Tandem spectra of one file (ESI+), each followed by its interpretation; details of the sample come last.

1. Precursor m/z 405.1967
strong (>30%): 173.128 [C8H17N2O2+]
medium (5-30%): 124.041 201.123 [C9H17N2O3+] 86.098 174.133 187.069 205.084 362.155 [C14H24N3O8+]
weak (<5%): 206.112 [C7H16N3O4+] 207.022 135.017 159.083 324.812 290.926 125.040 99.058 225.036 147.072 230.137 235.048 127.050 187.943 368.925 245.027 270.964 332.931 141.100 156.073
Annotation: Tentative composition C16H29N4O8+. Retention 44 s.
Structure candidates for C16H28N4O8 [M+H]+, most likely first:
0.06 CC(C)CC(N)C(=O)NC(CO)C(=O)NCC(=O)NC(CCC(=O)O)C(=O)O
0.05 CC(C)CC(NC(=O)C(N)CO)C(=O)NC(CC(=O)O)C(=O)NC(C)C(=O)O (in silico)
0.89 none of these

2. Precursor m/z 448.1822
strong (>30%): 170.060 [C11H8NO+] 159.091 [C10H11N2+] 216.100 [C13H14NO2+] 130.064 [C9H8N+] 170.094 132.079 227.066 [C9H11N2O5+]
medium (5-30%): 171.060 316.129 [C16H18N3O4+] 225.101 [C14H13N2O+] 209.059 [C14H9O2+] 144.081 [C10H10N+] 299.099 160.092 187.090 288.134 243.114 226.082 [C9H12N3O4+] 326.110 142.066 84.045 272.119 [C6H18N5O7+] 271.102 [C10H15N4O5+] 143.042 217.105 229.093 [C8H13N4O4+] 320.012 238.075
Annotation: Likely formula C20H25N5O7 ([M+H]+, ion C20H26N5O7+). Retention 41 s.
Structure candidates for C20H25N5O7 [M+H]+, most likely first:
0.21 NC(=O)CC(NC(=O)C(CCC(=O)O)NC(=O)C(N)Cc1c[nH]c2ccccc12)C(=O)O
0.07 NC(=O)CCC(NC(=O)C(N)Cc1c[nH]c2ccccc12)C(=O)NC(CC(=O)O)C(=O)O
0.05 NC(=O)CCC(NC(=O)C(CC(=O)O)NC(=O)C(N)Cc1c[nH]c2ccccc12)C(=O)O
0.03 NC(=O)C(CC(=O)O)NC(=O)C(CCC(=O)O)NC(=O)C(N)Cc1c[nH]c2ccccc12 (in silico)
0.64 none of these

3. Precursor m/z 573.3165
strong (>30%): 573.314 [C27H41N8O6+ precursor] 417.213 [C21H29N4O5+]
medium (5-30%): 426.245 [C18H32N7O5+] 320.157 [C14H20N6O3+•] 556.287 [C27H38N7O6+] 112.088 409.215 237.133 157.108 [C6H13N4O+] 555.305 [C27H39N8O5+] 192.111 195.114 209.137 321.157 557.288
weak (<5%): 427.253 514.270 324.187 [C11H26N5O6+] 212.141 418.211 167.116 [C7H13N5+•] 496.248 129.105 554.748 272.193 270.144 194.129 316.180 [C21H22N3+]
Annotation: Likely formula C27H40N8O6 ([M+H]+, ion C27H41N8O6+). Retention 147 s.
Structure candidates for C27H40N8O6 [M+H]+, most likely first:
0.50 NC(N)=NCCCC(N)C(=O)N1CCCC1C(=O)N1CCCC1C(=O)NCC(=O)NC(Cc1ccccc1)C(=O)O
0.50 none of these

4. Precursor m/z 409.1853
strong (>30%): 188.070 [C11H10NO2+]
medium (5-30%): 146.061 159.093 144.082 132.081 205.094 147.059
weak (<5%): 118.065 189.074 320.204 205.003 351.830 262.920 206.100 321.239 221.037 235.037 292.076 144.041 214.009 198.012 253.186 117.076 130.069 149.009 291.114 234.945 136.931
Annotation: Tentative composition C22H25N4O4+. A better scan would help confirm this. Retention 54 s.

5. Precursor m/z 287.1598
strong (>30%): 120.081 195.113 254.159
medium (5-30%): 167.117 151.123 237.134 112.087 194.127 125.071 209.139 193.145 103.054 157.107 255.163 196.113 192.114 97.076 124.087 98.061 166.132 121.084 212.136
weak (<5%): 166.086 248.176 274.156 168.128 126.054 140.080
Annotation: By mass alone: 166.132 C9H16N3+, 151.123 C9H15N2+, 125.071 C6H9N2O+, 120.081 C8H10N+, 103.054 C8H7+, 98.061 C5H8NO+, 97.076 C5H9N2+. Commonly read as 120.081 (phenylalanine immonium), though other structures fit. No confident formula. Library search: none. Retention 148 s.

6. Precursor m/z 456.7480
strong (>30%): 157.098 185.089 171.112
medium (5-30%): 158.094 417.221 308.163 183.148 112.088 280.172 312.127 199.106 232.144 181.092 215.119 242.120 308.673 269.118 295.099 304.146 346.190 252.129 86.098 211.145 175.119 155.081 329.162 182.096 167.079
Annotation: By mass alone: 155.081 C7H11N2O2+. No confident formula. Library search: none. Retention 145 s.

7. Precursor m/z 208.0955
strong (>30%): 120.081 [C8H10N+ phenylalanine immonium]
medium (5-30%): 121.082 103.054 [C8H7+] 104.058 163.126 107.047
weak (<5%): 131.040 149.132 118.063 135.006 125.963 110.074
Annotation: [M+H]+ of C11H13NO3, probably N-acetylphenylalanine, CC(=O)NC(Cc1ccccc1)C(=O)O. Likely class: Carboxylic acids and derivatives. A better scan would help confirm this. Retention 171 s.
Structure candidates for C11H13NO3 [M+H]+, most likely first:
0.75 N-acetylphenylalanine, CC(=O)NC(Cc1ccccc1)C(=O)O
0.25 none of these

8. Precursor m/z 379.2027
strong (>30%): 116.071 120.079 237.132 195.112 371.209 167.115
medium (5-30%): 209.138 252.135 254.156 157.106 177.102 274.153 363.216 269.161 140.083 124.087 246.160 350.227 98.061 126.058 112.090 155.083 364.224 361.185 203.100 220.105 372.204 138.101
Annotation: By mass alone: 138.101 C7H12N3+, 116.071 C5H10NO2+, 98.061 C5H8NO+. No confident formula. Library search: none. Retention 164 s.

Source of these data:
Organism or sample type: Mus musculus
Acquired on: impact
Run details: method: C18 RP-UHPLC, Bruker Maxis Impact, positive ESI; extract: methanol-water (1:1); material: caecum tissue; health: colorectal cancer
Dataset: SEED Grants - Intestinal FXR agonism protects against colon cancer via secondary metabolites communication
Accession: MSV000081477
